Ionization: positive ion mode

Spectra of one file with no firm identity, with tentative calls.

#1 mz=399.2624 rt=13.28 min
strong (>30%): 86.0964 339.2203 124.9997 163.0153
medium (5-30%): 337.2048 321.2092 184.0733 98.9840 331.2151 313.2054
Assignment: Fragments with one fitting formula: 86.0964 C5H12N+. No confident formula. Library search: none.

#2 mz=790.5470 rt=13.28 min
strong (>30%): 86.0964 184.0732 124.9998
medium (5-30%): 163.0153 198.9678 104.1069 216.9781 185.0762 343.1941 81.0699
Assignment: Fragments with one fitting formula: 104.1069 C5H14NO+, 86.0964 C5H12N+, 81.0699 C6H9+. Possible markers: 104.1069 (choline). No confident formula. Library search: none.

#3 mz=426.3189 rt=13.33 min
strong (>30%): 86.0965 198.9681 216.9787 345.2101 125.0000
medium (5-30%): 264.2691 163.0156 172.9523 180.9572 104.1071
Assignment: Fragments with one fitting formula: 104.1071 C5H14NO+, 86.0965 C5H12N+. Possible markers: 104.1071 (choline). No confident formula. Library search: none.
